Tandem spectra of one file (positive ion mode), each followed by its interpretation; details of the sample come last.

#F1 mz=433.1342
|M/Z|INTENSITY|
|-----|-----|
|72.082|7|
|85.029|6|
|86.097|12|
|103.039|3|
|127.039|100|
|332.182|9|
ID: Low-mass fragments fit 127.039 C6H7O3+, 86.097 C5H12N+, 85.029 C4H5O2+. Energy setting: 27.5.

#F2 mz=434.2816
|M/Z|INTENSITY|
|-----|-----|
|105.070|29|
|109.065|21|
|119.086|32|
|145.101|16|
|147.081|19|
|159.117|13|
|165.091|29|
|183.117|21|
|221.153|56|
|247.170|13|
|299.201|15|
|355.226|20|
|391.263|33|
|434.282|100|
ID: Low-mass fragments fit 159.117 C12H15+, 145.101 C11H13+, 119.086 C9H11+, 109.065 C7H9O+, 105.070 C8H9+. Energy setting: 27.5.

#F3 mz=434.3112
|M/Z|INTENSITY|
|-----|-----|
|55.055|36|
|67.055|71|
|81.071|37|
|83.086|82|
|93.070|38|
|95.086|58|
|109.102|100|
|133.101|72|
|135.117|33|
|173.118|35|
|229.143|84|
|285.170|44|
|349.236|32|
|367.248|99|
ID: Best ion formula, uncertain: C22H44NO7+. (p = 0.58). Energy setting: 27.5.
Peaks: 367.248: C21H35O5+ loss of CH9NO2 | 229.143: C12H21O4+ | 173.118: C9H17O3+ | 135.117: C10H15+ | 133.101: C10H13+ | 109.102: C8H13+ | 95.086: C7H11+ | 93.070: C7H9+ | 83.086: C6H11+ | 81.071: C6H9+ | 67.055: C5H7+ | 55.055: C4H7+

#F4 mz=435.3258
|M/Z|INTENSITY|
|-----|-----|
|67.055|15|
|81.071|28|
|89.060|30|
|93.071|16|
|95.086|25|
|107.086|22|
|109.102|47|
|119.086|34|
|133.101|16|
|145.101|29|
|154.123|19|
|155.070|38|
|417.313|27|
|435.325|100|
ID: Best ion formula, uncertain: C30H43O2+. (p = 0.63). Energy setting: 27.5.
Peaks: 435.325: C30H43O2+ precursor | 145.101: C11H13+ | 133.101: C10H13+ | 119.086: C9H11+ | 109.102: C8H13+ | 107.086: C8H11+ | 95.086: C7H11+ | 93.071: C7H9+ | 81.071: C6H9+ | 67.055: C5H7+

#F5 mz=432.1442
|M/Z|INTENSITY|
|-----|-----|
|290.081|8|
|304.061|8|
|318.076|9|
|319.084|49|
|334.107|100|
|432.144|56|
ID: Likely formula C25H21NO6 ([M+H]+, ion C25H22NO6+). (p = 0.75). Energy setting: 27.5.
Chance of each structure for C25H21NO6 [M+H]+: COc1c(O)ccc2c1C(C1C=C(C)C(=O)O1)N(C)c1c-2ccc2cc3c(cc12)OCO3 (in silico), p=7% | COc1ccc2c(c1OC)C(C1C=C(C)C(=O)O1)Nc1c-2ccc2cc3c(cc12)OCO3 (in silico), p=7% | none of these, p=86%
Peaks: 432.144: C25H22NO6+ precursor | 334.107: C20H16NO4+ loss of C5H6O2 | 319.084: C19H13NO4+• | 318.076: C19H12NO4+ | 304.061: C18H10NO4+ | 290.081: C18H12NO3+

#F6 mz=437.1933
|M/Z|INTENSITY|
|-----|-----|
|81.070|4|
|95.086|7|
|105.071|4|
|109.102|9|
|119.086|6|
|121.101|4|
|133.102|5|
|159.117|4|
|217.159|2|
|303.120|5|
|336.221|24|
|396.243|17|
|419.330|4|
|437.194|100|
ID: Best ion formula, uncertain: C24H30NaO6+. (p = 0.58). Energy setting: 27.5.
Peaks: 437.194: C24H30NaO6+ precursor | 303.120: C15H20NaO5+ | 217.159: C15H21O+ | 159.117: C12H15+ | 133.102: C10H13+ | 121.101: C9H13+ | 119.086: C9H11+ | 109.102: C8H13+ | 105.071: C8H9+ | 95.086: C7H11+ | 81.070: C6H9+

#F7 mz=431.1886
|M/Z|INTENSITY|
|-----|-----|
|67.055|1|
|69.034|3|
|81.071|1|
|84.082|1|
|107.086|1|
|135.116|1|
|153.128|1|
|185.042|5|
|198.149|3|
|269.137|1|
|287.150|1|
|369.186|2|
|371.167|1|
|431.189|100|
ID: Losses from the precursor: C2H4O2 to 371.167, C6H10O5 to 269.137. Low-mass fragments fit 153.128 C10H17O+, 107.086 C8H11+. Energy setting: 27.5.

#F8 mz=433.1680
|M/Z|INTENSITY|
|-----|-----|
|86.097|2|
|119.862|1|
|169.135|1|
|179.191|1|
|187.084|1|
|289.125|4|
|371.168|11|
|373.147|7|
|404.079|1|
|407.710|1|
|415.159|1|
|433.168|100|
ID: Losses from the precursor: C2H4O2 to 373.147. Low-mass fragments fit 86.097 C5H12N+. Energy setting: 27.5.

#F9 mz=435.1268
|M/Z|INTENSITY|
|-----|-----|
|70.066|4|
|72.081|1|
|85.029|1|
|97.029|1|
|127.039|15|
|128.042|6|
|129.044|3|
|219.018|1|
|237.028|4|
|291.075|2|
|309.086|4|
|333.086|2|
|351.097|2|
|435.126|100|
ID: Low-mass fragments fit 127.039 C6H7O3+, 85.029 C4H5O2+, 72.081 C4H10N+. Energy setting: 27.5.

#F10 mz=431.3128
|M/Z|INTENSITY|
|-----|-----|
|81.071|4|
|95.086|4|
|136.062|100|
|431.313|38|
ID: Low-mass fragments fit 136.062 C5H6N5+. Formula candidates: C23H39N6O2+ 0.23. Energy setting: 27.5.

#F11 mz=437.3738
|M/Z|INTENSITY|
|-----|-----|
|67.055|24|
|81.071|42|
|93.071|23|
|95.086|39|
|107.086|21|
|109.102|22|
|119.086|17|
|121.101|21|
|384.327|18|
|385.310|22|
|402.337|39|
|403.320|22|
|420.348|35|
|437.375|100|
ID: Losses from the precursor: NH3 to 420.348, H2O + NH3 to 402.337. Low-mass fragments fit 121.101 C9H13+, 119.086 C9H11+, 109.102 C8H13+, 107.086 C8H11+, 95.086 C7H11+, 93.071 C7H9+. Energy setting: 27.5.

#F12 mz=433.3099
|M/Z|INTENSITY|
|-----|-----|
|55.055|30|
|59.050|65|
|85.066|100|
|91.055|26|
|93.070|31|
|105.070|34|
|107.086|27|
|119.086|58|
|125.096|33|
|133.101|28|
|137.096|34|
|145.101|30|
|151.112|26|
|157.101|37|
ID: Best ion formula, uncertain: C30H41O2+. Class: Prenol lipids. (p = 0.81). Energy setting: 27.5.
Chance of each structure for C30H42O3 [M+H-H2O]+: CC(C=CC=C(C)C=CC1=C(C)CC(O)CC1(C)C)=CC=CC=C(C)C=CC(=O)C(C)(C)O, p=6% | CC(C=CC=C(C)C=CC12OC1(C)CC(O)CC2(C)C)=CC=CC=C(C)C=CC=C(C)CO (in silico), p=5% | none of these, p=89%
Peaks: 157.101: C12H13+ | 151.112: C10H15O+ | 145.101: C11H13+ | 137.096: C9H13O+ | 133.101: C10H13+ | 125.096: C8H13O+ | 119.086: C9H11+ | 107.086: C8H11+ | 105.070: C8H9+ | 93.070: C7H9+ | 91.055: C7H7+ | 85.066: C5H9O+ | 59.050: C3H7O+ | 55.055: C4H7+

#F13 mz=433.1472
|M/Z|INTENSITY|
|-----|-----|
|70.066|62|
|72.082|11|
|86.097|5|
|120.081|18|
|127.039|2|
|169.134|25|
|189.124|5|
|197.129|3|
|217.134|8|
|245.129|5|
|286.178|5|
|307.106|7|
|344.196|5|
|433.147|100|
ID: Low-mass fragments fit 169.134 C9H17N2O+, 120.081 C8H10N+, 86.097 C5H12N+. Energy setting: 27.5.

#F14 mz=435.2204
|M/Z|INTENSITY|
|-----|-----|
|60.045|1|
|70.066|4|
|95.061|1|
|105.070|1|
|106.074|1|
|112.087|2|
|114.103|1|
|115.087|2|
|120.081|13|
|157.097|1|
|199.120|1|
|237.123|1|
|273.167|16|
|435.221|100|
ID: Losses from the precursor: C6H10O5 to 273.167. Low-mass fragments fit 157.097 C7H13N2O2+, 120.081 C8H10N+, 115.087 C5H11N2O+, 112.087 C5H10N3+, 105.070 C8H9+, 95.061 C5H7N2+. Energy setting: 27.5.

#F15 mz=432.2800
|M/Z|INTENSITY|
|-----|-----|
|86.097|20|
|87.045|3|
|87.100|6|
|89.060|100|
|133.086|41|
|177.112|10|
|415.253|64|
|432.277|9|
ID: Likely Nonaethylene glycol, OCCOCCOCCOCCOCCOCCOCCOCCOCCO (C18H38O10, [M+NH4]+). Class: Organooxygen compounds. (p = 0.85). Energy setting: 27.5.
Chance of each structure for C18H38O10 [M+NH4]+: Nonaethylene glycol, OCCOCCOCCOCCOCCOCCOCCOCCOCCO, p=85% | none of these, p=15%
Peaks: 432.277: C18H42NO10+ precursor | 415.253: C18H39O10+ loss of NH3 | 177.112: C8H17O4+ | 133.086: C6H13O3+ | 89.060: C4H9O2+

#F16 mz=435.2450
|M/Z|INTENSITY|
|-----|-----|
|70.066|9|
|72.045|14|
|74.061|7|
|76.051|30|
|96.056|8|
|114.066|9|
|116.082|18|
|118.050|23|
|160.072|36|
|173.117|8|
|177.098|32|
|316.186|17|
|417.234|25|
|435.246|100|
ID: Losses from the precursor: H2O to 417.234. Low-mass fragments fit 173.117 C9H17O3+, 118.050 C4H8NO3+, 116.082 C4H10N3O+, 114.066 C4H8N3O+, 96.056 C4H6N3+, 74.061 C3H8NO+. Energy setting: 27.5.

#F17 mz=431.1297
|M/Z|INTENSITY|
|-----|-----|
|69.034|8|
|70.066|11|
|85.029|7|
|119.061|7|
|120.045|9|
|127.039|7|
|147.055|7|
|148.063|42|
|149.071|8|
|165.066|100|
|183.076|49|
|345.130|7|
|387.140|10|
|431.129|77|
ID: Best ion formula, uncertain: C17H23N2O11+. (p = 0.84). Energy setting: 27.5.
Peaks: 431.129: C17H23N2O11+ precursor | 387.140: C16H23N2O9+ loss of CO2 | 345.130: C14H21N2O8+ loss of C3H2O3 | 183.076: C8H11N2O3+ | 165.066: C8H9N2O2+ | 149.071: C8H9N2O+ | 148.063: C8H8N2O+• | 147.055: C8H7N2O+ | 127.039: C6H7O3+ | 120.045: C7H6NO+ | 119.061: C7H7N2+ | 85.029: C4H5O2+ | 70.066: C4H8N+ | 69.034: C4H5O+

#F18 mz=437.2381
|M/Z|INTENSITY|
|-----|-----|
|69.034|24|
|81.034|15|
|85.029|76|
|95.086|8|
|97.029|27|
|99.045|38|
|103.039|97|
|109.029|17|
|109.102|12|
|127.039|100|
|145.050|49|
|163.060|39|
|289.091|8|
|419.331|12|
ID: [M+H]+ of C20H36O10; a weak lead is CCCCCC(CC)OC1OC(COC(=O)CC(C)(O)CC(=O)O)C(O)C(O)C1O or something close to it. (p = 0.63). Energy setting: 27.5.
Chance of each structure for C20H36O10 [M+H]+: CCCCCC(CC)OC1OC(COC(=O)CC(C)(O)CC(=O)O)C(O)C(O)C1O, p=63% | CCCCCCCCOC1OC(COC(=O)CC(C)(O)CC(=O)O)C(O)C(O)C1O (in silico), p=4% | none of these, p=33%
Peaks: 163.060: C6H11O5+ | 145.050: C6H9O4+ | 127.039: C6H7O3+ | 109.102: C8H13+ | 109.029: C6H5O2+ | 103.039: C4H7O3+ | 99.045: C5H7O2+ | 97.029: C5H5O2+ | 95.086: C7H11+ | 85.029: C4H5O2+ | 81.034: C5H5O+ | 69.034: C4H5O+

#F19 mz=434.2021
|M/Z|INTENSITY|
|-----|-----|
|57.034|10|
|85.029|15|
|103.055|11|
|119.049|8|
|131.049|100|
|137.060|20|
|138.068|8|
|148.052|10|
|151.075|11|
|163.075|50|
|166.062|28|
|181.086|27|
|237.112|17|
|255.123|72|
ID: [M+NH4]+ of C19H28O10; a weak lead is COc1cc(C=CCO)ccc1OC(CO)COC1OC(CO)C(O)C(O)C1O or something close to it. (p = 0.52). Energy setting: 27.5.
Chance of each structure for C19H28O10 [M+NH4]+: COc1cc(C=CCO)ccc1OC(CO)COC1OC(CO)C(O)C(O)C1O, p=28% | COc1cc(C=CCOC(CO)COC2OC(CO)C(O)C(O)C2O)ccc1O, p=13% | none of these, p=59%
Peaks: 255.123: C13H19O5+ | 237.112: C13H17O4+ | 181.086: C10H13O3+ | 166.062: C9H10O3+• | 163.075: C10H11O2+ | 151.075: C9H11O2+ | 148.052: C9H8O2+• | 137.060: C8H9O2+ | 131.049: C9H7O+ | 119.049: C8H7O+ | 103.055: C8H7+ | 85.029: C4H5O2+ | 57.034: C3H5O+

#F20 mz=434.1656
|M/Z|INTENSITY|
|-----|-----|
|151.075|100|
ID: Best ion formula, uncertain: C18H28NO11+. (p = 0.51). Energy setting: 27.5.
Peaks: 151.075: C9H11O2+

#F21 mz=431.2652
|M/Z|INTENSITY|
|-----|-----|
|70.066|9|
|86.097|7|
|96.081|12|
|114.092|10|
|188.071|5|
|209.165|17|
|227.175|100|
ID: Formula candidates: C23H35N4O4+ 0.53. If right, neutral C23H34N4O4, [M+H]+. Under C23H35N4O4+: fragment formulas: 227.175 C12H23N2O2+, 209.165 C12H21N2O+, 188.071 C11H10NO2+, 114.092 C6H12NO+, 96.081 C6H10N+, 86.097 C5H12N+, 70.066 C4H8N+. Energy setting: 27.5.

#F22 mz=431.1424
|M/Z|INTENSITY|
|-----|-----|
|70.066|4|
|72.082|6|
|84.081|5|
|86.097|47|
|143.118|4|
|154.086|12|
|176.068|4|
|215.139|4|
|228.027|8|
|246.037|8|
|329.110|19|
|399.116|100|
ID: Losses from the precursor: CH4O to 399.116. Low-mass fragments fit 86.097 C5H12N+. Formula candidates: C19H24N2NaO8+ 0.23. Energy setting: 27.5.

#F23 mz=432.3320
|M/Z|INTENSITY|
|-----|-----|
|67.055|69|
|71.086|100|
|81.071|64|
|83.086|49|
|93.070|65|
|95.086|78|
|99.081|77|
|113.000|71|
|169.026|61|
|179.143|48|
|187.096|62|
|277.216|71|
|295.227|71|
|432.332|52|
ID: Best ion formula, uncertain: C23H46NO6+. (p = 0.65). Energy setting: 27.5.
Peaks: 432.332: C23H46NO6+ precursor | 187.096: C9H15O4+ | 179.143: C12H19O+ | 99.081: C6H11O+ | 95.086: C7H11+ | 93.070: C7H9+ | 83.086: C6H11+ | 81.071: C6H9+ | 71.086: C5H11+ | 67.055: C5H7+

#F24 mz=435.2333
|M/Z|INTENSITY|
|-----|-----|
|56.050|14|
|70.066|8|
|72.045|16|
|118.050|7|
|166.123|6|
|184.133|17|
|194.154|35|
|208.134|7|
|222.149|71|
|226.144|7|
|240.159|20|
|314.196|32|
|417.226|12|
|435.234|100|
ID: Formula candidates: C19H35N2O9+ 0.84. If right, neutral C19H34N2O9, [M+H]+. Under C19H35N2O9+: peaks explained: 314.196 C16H28NO5+, 240.159 C13H22NO3+, 226.144 C12H20NO3+, 222.149 C13H20NO2+, 208.134 C12H18NO2+, 194.154 C12H20NO+, 184.133 C10H18NO2+, 166.123 C10H16NO+, 118.050 C4H8NO3+, 72.045 C3H6NO+, 70.066 C4H8N+, 56.050 C3H6N+. Energy setting: 27.5.

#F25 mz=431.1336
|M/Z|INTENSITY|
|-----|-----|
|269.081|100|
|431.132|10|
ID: Likely formula C22H22O9 ([M+H]+, ion C22H23O9+). (p = 0.87). Energy setting: 27.5.
Chance of each structure for C22H22O9 [M+H]+: Ononin, COc1ccc(-c2coc3cc(OC4OC(CO)C(O)C(O)C4O)ccc3c2=O)cc1, p=36% | COc1ccc(-c2cc(=O)oc3cc(OC4OC(CO)C(O)C(O)C4O)ccc23)cc1, p=3% | none of these, p=61%
Peaks: 431.132: C22H23O9+ precursor | 269.081: C16H13O4+

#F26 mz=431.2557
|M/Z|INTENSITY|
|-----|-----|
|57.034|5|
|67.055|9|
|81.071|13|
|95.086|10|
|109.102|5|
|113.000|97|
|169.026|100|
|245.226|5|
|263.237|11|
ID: Formula candidates: C22H40O6P+ 0.59; C24H40KO4+ 0.10. If right, neutral C22H39O6P, [M+H]+. Under C22H40O6P+: fragment formulas: 263.237 C18H31O+, 169.026 C4H10O5P+, 113.000 CH6O4P+, 109.102 C8H13+, 95.086 C7H11+, 81.071 C6H9+, 67.055 C5H7+, 57.034 C3H5O+. Energy setting: 27.5.

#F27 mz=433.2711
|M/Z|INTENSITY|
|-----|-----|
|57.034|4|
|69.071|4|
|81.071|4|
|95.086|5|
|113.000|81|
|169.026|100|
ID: Formula candidates: C22H42O6P+ 0.67; C27H38NaO3+ 0.09. If right, neutral C22H41O6P, [M+H]+. Under C22H42O6P+: main product ions: 169.026 C4H10O5P+, 113.000 CH6O4P+, 95.086 C7H11+. Energy setting: 27.5.

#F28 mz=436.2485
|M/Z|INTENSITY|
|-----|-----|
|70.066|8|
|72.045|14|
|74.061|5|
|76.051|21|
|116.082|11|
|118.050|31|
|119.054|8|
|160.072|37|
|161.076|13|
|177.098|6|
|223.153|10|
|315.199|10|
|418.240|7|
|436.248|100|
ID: Best ion formula, uncertain: C27H34NO4+. Energy setting: 27.5.

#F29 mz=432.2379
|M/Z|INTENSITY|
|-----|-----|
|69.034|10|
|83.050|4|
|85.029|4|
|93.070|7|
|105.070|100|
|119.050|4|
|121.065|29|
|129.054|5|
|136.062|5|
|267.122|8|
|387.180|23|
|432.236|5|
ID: Best ion formula, uncertain: C24H34NO6+. (p = 0.85). Energy setting: 27.5.
Peaks: 432.236: C24H34NO6+ precursor | 387.180: C22H27O6+ loss of C2H7N | 267.122: C14H19O5+ | 129.054: C6H9O3+ | 121.065: C8H9O+ | 105.070: C8H9+ | 93.070: C7H9+ | 69.034: C4H5O+

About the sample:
Species named by the depositors: Astragalus membranaceus
Instrument: Q Exactive
Title: Reference metabolome of Astragalus membranaceus, several tissues, redundant spectra removed
